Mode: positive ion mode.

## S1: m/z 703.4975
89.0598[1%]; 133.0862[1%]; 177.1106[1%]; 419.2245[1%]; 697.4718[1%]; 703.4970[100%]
Ion C36H72NaO11+, likely [M+Na]+ of C36H72O11; structure open. Likely class: Fatty Acyls. This scan alone may not settle the call. Confidence 0.80. Observed at 7.9 min.
Ranked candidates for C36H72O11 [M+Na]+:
  CCCCCCCCCCCCCCCCCC(=O)OCCOCCOCCOCCOCCOCCOCCOCCOCCO, p=0.35
  not listed, p=0.65
Fragment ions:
  m/z 703.4970 C36H72NaO11+ (precursor)
  m/z 419.2245 C18H36NaO9+
  m/z 133.0862 C6H13O3+
  m/z 89.0598 C4H9O2+

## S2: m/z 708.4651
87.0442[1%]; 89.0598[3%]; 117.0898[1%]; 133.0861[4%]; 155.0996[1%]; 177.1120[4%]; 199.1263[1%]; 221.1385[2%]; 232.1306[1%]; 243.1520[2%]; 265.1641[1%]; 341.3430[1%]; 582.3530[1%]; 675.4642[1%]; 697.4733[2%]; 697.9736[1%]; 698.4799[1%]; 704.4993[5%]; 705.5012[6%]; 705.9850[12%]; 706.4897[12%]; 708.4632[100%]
Low-mass fragments fit 133.0861 C6H13O3+, 89.0598 C4H9O2+, 87.0442 C4H7O2+. Commonly read as 133.0861 (polyethylene glycol unit), 89.0598 (polyethylene glycol unit), though other structures fit. No formula scored well. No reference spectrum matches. Observed at 7.9 min.

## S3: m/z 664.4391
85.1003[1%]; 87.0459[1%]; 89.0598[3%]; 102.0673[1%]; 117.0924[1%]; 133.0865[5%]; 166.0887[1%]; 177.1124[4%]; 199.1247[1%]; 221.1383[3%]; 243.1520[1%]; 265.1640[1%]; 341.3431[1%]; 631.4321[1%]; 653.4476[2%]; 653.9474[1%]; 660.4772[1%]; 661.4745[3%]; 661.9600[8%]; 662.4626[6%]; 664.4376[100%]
Low-mass fragments fit 89.0598 C4H9O2+, 85.1003 C6H13+. Commonly read as 89.0598 (polyethylene glycol unit), though other structures fit. No formula scored well. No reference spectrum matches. Observed at 8.0 min.

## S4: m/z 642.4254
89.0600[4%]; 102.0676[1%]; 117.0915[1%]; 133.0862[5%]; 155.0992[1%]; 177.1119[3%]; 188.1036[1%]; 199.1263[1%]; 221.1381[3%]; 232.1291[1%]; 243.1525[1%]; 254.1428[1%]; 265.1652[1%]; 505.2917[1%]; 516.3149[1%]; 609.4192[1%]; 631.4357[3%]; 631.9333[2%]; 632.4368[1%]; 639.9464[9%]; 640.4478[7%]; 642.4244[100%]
Low-mass fragments fit 133.0862 C6H13O3+, 117.0915 C6H13O2+, 89.0600 C4H9O2+. Commonly read as 133.0862 (polyethylene glycol unit), 89.0600 (polyethylene glycol unit), though other structures fit. No formula scored well. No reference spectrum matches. Observed at 8.0 min.

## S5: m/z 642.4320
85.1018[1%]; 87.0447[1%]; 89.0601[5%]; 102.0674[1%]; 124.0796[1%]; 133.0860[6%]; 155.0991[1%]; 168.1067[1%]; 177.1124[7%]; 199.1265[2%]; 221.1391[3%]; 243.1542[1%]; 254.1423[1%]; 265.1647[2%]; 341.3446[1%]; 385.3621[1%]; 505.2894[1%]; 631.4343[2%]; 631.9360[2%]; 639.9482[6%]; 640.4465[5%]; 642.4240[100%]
Low-mass fragments fit 133.0860 C6H13O3+, 89.0601 C4H9O2+. Commonly read as 133.0860 (polyethylene glycol unit), 89.0601 (polyethylene glycol unit), though other structures fit. No formula scored well. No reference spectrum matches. Observed at 8.0 min.

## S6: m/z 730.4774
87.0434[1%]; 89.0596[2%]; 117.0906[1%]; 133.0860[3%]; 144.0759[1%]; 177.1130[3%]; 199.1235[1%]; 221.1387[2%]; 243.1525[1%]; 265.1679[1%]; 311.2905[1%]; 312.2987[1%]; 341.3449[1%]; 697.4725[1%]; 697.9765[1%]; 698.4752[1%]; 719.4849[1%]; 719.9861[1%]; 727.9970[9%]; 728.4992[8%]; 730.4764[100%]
Low-mass fragments fit 144.0759 C5H10N3O2+, 133.0860 C6H13O3+, 89.0596 C4H9O2+, 87.0434 C4H7O2+. Commonly read as 133.0860 (polyethylene glycol unit), 89.0596 (polyethylene glycol unit), though other structures fit. No formula scored well. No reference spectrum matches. Observed at 7.9 min.

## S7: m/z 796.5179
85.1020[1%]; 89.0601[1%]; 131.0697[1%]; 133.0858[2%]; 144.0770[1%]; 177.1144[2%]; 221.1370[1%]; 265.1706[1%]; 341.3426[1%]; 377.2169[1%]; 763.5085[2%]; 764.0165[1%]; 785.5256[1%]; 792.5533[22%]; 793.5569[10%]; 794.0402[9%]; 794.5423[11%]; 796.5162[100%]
Low-mass fragments fit 133.0858 C6H13O3+, 89.0601 C4H9O2+. No formula scored well. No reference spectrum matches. Observed at 7.9 min.

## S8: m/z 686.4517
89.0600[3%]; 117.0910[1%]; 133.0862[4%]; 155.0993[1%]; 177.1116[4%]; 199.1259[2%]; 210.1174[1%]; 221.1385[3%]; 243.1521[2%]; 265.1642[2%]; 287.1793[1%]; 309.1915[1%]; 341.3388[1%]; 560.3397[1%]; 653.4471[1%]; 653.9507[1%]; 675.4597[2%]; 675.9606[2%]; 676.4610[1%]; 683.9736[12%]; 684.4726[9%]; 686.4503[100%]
Low-mass fragments fit 133.0862 C6H13O3+, 89.0600 C4H9O2+. Commonly read as 133.0862 (polyethylene glycol unit), 89.0600 (polyethylene glycol unit), though other structures fit. No formula scored well. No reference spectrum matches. Observed at 7.9 min.

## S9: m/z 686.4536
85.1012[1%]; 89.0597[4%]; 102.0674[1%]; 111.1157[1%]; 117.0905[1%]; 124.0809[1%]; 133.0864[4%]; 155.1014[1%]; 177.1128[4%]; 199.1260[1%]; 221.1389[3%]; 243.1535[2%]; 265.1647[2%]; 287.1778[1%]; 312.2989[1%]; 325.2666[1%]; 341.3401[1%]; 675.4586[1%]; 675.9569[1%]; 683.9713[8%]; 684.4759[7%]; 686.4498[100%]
Low-mass fragments fit 133.0864 C6H13O3+, 89.0597 C4H9O2+, 85.1012 C6H13+. Commonly read as 133.0864 (polyethylene glycol unit), 89.0597 (polyethylene glycol unit), though other structures fit. No formula scored well. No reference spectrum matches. Observed at 7.9 min.

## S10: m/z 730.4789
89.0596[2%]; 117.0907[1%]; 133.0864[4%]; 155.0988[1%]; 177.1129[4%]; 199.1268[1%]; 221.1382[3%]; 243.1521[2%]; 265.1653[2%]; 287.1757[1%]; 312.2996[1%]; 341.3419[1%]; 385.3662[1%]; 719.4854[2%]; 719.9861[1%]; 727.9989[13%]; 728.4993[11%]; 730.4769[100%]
Low-mass fragments fit 133.0864 C6H13O3+, 117.0907 C6H13O2+, 89.0596 C4H9O2+. Commonly read as 133.0864 (polyethylene glycol unit), 89.0596 (polyethylene glycol unit), though other structures fit. No formula scored well. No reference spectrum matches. Observed at 7.9 min.

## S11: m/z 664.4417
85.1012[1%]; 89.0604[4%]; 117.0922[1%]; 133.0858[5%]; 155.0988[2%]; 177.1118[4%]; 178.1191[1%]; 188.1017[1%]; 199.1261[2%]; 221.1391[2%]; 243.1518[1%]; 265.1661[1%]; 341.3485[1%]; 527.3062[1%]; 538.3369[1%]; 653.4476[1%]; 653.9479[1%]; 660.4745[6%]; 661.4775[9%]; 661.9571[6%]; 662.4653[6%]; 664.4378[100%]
Low-mass fragments fit 133.0858 C6H13O3+, 85.1012 C6H13+. Commonly read as 133.0858 (polyethylene glycol unit), though other structures fit. No formula scored well. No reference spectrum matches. Observed at 7.9 min.

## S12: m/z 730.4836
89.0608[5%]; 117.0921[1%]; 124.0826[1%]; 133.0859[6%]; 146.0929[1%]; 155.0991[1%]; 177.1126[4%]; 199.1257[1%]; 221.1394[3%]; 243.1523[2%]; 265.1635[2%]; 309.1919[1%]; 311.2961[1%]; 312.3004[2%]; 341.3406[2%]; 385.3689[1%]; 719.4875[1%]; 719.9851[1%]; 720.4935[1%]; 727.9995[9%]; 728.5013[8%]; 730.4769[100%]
Low-mass fragments fit 133.0859 C6H13O3+. Commonly read as 133.0859 (polyethylene glycol unit), though other structures fit. No formula scored well. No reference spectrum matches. Observed at 7.9 min.

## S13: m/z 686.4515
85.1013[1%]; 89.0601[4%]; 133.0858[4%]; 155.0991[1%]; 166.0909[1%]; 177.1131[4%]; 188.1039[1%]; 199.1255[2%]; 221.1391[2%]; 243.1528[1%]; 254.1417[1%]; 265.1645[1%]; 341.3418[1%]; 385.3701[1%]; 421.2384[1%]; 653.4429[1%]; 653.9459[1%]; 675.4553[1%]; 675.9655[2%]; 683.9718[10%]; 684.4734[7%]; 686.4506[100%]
Low-mass fragments fit 133.0858 C6H13O3+, 89.0601 C4H9O2+, 85.1013 C6H13+. Commonly read as 133.0858 (polyethylene glycol unit), 89.0601 (polyethylene glycol unit), though other structures fit. No formula scored well. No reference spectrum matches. Observed at 8.0 min.

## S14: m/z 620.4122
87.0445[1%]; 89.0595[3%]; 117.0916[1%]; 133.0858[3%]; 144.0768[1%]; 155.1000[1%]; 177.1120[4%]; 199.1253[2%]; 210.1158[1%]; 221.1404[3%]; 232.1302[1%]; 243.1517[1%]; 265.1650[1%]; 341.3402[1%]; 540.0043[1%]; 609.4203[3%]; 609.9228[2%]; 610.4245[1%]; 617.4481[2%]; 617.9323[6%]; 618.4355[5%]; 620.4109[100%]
Low-mass fragments fit 133.0858 C6H13O3+, 117.0916 C6H13O2+, 89.0595 C4H9O2+, 87.0445 C4H7O2+. Commonly read as 133.0858 (polyethylene glycol unit), 89.0595 (polyethylene glycol unit), though other structures fit. No formula scored well. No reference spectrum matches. Observed at 8.0 min.

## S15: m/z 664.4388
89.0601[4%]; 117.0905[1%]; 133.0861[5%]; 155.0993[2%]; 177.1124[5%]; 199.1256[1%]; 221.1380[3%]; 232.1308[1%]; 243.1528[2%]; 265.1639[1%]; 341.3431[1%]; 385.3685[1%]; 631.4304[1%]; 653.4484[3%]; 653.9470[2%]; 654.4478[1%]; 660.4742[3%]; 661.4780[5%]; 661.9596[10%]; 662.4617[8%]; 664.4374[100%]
Low-mass fragments fit 133.0861 C6H13O3+, 89.0601 C4H9O2+. Commonly read as 133.0861 (polyethylene glycol unit), 89.0601 (polyethylene glycol unit), though other structures fit. No formula scored well. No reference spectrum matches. Observed at 8.0 min.

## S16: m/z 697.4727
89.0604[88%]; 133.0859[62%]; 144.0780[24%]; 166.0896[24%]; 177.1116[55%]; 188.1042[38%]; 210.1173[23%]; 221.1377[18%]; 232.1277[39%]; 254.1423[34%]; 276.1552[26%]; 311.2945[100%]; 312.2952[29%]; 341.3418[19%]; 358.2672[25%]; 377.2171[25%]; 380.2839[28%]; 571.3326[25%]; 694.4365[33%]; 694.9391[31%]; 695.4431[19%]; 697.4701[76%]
Low-mass fragments fit 133.0859 C6H13O3+. Commonly read as 133.0859 (polyethylene glycol unit), though other structures fit. No formula scored well. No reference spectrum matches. Observed at 7.9 min.

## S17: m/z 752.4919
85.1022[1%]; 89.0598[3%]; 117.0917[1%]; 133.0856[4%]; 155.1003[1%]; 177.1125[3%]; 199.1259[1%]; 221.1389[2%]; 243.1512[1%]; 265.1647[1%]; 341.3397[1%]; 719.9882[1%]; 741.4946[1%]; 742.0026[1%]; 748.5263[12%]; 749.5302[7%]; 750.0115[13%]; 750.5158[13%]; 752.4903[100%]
Low-mass fragments fit 133.0856 C6H13O3+, 89.0598 C4H9O2+. Commonly read as 133.0856 (polyethylene glycol unit), 89.0598 (polyethylene glycol unit), though other structures fit. No formula scored well. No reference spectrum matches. Observed at 7.9 min.

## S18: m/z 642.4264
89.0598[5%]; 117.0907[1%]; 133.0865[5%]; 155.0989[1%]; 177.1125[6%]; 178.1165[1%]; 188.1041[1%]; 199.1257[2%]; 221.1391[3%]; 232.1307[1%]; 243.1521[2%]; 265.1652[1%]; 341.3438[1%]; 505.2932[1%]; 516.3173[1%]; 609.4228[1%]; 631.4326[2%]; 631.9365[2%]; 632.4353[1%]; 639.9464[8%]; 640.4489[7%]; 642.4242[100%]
Low-mass fragments fit 117.0907 C6H13O2+, 89.0598 C4H9O2+. Commonly read as 89.0598 (polyethylene glycol unit), though other structures fit. No formula scored well. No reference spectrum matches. Observed at 8.0 min.

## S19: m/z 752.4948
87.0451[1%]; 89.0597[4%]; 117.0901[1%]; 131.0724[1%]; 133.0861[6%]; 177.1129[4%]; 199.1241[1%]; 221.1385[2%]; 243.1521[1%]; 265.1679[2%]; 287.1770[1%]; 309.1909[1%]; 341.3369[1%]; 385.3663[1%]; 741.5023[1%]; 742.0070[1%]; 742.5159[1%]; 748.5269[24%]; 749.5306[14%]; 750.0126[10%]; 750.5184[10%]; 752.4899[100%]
Low-mass fragments fit 133.0861 C6H13O3+, 89.0597 C4H9O2+. Commonly read as 133.0861 (polyethylene glycol unit), 89.0597 (polyethylene glycol unit), though other structures fit. No formula scored well. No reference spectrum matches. Observed at 7.9 min.

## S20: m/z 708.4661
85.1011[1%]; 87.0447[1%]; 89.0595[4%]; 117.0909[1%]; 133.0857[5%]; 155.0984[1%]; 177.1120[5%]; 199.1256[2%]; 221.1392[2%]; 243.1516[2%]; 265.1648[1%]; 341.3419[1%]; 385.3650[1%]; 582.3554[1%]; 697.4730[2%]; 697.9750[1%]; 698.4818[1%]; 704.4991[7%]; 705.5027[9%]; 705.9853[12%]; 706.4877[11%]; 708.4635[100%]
Low-mass fragments fit 133.0857 C6H13O3+, 117.0909 C6H13O2+, 89.0595 C4H9O2+, 85.1011 C6H13+. Commonly read as 133.0857 (polyethylene glycol unit), 89.0595 (polyethylene glycol unit), though other structures fit. No formula scored well. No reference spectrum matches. Observed at 7.9 min.

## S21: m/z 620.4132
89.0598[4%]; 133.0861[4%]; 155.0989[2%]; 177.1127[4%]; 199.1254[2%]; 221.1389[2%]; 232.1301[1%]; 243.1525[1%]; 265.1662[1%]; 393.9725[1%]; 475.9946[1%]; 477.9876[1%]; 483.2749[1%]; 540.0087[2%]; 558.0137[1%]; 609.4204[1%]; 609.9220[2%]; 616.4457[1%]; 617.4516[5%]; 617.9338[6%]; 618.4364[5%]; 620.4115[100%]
Low-mass fragments fit 133.0861 C6H13O3+, 89.0598 C4H9O2+. Commonly read as 133.0861 (polyethylene glycol unit), 89.0598 (polyethylene glycol unit), though other structures fit. No formula scored well. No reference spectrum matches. Observed at 8.0 min.

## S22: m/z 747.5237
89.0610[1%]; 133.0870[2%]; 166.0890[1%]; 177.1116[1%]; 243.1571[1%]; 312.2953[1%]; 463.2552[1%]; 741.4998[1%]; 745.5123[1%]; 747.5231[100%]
Ion formula probably C38H76NaO12+. This scan alone may not settle the call. Observed at 7.9 min.
